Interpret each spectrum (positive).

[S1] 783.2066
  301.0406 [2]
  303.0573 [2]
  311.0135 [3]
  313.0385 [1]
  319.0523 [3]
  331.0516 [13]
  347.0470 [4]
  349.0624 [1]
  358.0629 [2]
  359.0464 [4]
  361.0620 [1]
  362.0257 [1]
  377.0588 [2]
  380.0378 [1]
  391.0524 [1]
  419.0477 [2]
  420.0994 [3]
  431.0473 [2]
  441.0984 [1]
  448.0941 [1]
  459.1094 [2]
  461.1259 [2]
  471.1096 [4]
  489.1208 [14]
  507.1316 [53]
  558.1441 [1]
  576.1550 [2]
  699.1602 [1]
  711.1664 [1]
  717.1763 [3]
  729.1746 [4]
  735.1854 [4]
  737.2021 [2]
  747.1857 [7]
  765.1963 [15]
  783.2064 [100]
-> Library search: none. No formula scored well. Precursor loses H2O to 765.1963, 2 H2O to 747.1857. Retention 2.2 min.

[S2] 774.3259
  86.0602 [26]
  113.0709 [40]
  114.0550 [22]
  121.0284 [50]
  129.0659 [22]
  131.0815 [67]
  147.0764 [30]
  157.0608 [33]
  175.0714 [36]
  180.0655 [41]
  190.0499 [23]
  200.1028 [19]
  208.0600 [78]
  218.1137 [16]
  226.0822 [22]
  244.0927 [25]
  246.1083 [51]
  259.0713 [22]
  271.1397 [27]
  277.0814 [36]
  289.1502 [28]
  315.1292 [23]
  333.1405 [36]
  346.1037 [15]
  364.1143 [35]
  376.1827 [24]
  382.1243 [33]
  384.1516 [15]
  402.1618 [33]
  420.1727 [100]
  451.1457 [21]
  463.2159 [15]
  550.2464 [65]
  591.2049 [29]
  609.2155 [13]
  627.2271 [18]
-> Ion formula probably C30H48N9O15+. Another ion of the same compound would help confirm this. Retention 2.0 min.

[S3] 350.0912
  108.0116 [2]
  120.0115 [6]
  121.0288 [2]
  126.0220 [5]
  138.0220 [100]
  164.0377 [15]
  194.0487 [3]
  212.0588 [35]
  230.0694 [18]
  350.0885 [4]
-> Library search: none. Ranked ion formulas (unconfirmed): C13H20NO8S+ 0.81. If C13H20NO8S+: fragment formulas: 230.0694 C6H16NO6S+, 212.0588 C6H14NO5S+, 164.0377 C5H10NO3S+, 138.0220 C3H8NO3S+. Retention 1.7 min.

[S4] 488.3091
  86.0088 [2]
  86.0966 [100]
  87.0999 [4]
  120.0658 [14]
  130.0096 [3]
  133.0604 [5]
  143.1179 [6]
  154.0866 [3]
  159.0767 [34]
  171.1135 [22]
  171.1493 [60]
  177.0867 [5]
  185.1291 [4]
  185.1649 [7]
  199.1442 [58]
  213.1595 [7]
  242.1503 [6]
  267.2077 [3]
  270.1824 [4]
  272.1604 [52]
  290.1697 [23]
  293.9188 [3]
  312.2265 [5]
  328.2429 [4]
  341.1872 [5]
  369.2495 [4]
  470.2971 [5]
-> Ion formula probably C22H42N5O7+. Retention 1.9 min.

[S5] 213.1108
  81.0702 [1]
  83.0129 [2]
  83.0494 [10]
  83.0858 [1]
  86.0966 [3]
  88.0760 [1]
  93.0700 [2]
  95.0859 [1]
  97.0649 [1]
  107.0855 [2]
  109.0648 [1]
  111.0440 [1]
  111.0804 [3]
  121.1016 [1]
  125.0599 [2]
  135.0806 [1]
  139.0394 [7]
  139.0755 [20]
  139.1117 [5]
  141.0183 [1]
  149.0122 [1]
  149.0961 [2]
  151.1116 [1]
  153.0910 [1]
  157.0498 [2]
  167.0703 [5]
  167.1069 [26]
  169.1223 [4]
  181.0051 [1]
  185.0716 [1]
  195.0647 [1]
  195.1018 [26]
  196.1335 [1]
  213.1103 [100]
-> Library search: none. No formula scored well. Low-mass fragments fit 139.0394 C7H7O3+, 107.0855 C8H11+, 83.0494 C5H7O+. Retention 1.6 min.

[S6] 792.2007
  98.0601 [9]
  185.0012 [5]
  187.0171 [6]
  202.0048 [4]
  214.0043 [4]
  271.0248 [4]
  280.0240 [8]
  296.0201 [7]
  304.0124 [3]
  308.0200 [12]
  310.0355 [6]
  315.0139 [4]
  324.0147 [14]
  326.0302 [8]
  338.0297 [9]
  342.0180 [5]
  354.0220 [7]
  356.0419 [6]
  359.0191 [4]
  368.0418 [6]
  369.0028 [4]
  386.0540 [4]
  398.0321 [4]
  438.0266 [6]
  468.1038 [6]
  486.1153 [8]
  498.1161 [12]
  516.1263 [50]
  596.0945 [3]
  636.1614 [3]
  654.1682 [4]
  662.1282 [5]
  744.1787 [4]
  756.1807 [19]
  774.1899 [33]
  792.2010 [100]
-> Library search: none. No formula scored well. Precursor loses H2O to 774.1899, 2 H2O to 756.1807. Retention 2.0 min.

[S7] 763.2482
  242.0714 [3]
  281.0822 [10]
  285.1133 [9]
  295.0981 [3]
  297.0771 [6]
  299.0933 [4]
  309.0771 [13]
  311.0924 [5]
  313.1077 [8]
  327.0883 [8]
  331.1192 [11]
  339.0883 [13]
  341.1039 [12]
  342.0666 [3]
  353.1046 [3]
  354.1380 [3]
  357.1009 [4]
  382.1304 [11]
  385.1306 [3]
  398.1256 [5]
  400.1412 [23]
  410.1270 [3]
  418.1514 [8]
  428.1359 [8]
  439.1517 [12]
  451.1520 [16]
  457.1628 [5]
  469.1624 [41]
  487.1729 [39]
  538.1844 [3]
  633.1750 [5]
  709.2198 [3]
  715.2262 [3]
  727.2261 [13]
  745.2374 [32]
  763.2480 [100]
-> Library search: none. No formula scored well. Precursor loses H2O to 745.2374, 2 H2O to 727.2261. Retention 1.7 min.

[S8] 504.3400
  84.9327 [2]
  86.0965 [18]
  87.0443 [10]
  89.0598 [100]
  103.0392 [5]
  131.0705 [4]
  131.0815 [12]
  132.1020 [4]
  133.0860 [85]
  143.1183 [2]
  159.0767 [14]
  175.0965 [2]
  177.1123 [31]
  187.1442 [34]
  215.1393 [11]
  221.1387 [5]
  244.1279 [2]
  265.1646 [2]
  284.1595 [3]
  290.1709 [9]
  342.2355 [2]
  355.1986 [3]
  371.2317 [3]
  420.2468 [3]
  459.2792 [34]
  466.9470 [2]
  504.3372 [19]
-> Fragment formulas: 459.2792 C20H43O11+, 221.1387 C10H21O5+, 177.1123 C8H17O4+, 133.0860 C6H13O3+, 89.0598 C4H9O2+, 87.0443 C4H7O2+. Tentatively CCOCCOCCOCCOCCOCCOCCOCCOCCOCCOCCO (C22H46O11, [M+NH4]+). Retention 2.2 min.
Candidates for C22H46O11 [M+NH4]+, with the chance of each: CCOCCOCCOCCOCCOCCOCCOCCOCCOCCOCCO, p=0.60 | OCCOCCOCCOCCOCCCCOCCOCCOCCOCCOCCO, p=0.03 | none of these, p=0.37

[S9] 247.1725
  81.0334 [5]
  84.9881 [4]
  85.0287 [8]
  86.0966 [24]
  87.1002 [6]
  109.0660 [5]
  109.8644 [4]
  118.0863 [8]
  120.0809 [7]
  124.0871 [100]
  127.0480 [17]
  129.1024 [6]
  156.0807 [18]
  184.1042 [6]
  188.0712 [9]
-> Possibly a dimer of the ion at 124.0871. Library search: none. No formula scored well. Retention 1.6 min.

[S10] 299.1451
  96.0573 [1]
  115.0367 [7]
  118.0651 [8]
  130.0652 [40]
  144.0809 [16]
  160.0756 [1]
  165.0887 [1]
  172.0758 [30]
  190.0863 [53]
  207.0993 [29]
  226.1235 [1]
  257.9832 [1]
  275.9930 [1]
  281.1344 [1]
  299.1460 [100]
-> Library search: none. No formula scored well. Retention 1.8 min.

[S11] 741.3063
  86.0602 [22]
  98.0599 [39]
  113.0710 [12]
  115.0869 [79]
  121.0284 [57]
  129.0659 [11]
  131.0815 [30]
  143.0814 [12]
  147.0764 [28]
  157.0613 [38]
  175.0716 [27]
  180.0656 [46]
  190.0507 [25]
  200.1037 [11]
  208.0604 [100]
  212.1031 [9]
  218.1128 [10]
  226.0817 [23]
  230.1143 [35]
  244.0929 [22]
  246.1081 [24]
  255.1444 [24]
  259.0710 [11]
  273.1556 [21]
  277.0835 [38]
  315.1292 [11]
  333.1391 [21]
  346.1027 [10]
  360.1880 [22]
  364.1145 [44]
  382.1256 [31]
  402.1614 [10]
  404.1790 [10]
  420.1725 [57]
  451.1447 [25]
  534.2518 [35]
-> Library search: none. No formula scored well. Low-mass fragments fit 147.0764 C5H11N2O3+, 131.0815 C5H11N2O2+, 115.0869 C5H11N2O+. Retention 2.0 min.

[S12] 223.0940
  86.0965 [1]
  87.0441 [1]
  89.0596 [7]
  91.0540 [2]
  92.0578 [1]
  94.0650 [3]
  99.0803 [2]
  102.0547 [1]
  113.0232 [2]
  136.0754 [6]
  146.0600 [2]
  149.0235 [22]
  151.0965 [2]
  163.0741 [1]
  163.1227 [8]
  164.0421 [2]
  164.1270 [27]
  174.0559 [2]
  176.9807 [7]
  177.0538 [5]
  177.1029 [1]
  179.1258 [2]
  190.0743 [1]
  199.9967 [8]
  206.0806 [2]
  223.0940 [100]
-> Ion formula probably C10H16NaO4+. Another ion of the same compound would help confirm this. Retention 1.6 min.

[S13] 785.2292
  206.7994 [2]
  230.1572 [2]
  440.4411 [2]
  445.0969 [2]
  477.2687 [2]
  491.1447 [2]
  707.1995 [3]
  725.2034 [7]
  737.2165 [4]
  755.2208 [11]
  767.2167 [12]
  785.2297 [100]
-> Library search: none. No formula scored well. Precursor loses H2O to 767.2167, CH2O to 755.2208. Retention 1.7 min.

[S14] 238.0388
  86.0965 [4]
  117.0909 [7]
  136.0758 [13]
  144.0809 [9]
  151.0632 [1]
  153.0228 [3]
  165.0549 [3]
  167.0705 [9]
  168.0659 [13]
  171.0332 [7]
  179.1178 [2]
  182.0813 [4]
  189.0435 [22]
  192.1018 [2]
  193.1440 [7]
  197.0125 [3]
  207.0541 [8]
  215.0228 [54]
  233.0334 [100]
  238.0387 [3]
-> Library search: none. No formula scored well. Retention 1.8 min.

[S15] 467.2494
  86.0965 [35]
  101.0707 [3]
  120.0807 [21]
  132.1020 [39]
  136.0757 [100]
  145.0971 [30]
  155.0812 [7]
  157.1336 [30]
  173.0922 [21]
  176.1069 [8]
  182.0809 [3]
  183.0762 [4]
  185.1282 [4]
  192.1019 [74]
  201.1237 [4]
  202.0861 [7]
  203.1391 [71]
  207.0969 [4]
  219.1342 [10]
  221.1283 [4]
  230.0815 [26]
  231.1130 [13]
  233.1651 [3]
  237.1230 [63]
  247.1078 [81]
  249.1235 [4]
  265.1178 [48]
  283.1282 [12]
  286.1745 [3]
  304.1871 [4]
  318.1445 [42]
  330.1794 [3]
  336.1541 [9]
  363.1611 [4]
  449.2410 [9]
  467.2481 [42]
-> Likely formula C22H34N4O7 ([M+H]+, ion C22H35N4O7+). Retention 2.0 min.

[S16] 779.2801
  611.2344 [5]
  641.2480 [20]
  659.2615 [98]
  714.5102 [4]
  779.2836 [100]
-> Likely formula C30H44N8O15 ([M+Na]+, ion C30H44N8NaO15+). Another ion of the same compound would help confirm this. Retention 1.9 min.

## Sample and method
Sample origin: Amycolatopsis
Mass spectrometer: Q-Exactive
Study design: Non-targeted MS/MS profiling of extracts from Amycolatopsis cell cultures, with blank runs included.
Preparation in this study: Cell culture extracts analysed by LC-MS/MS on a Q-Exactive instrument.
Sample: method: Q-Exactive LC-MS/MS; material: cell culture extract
Data set: Amycolatopsis Extracts
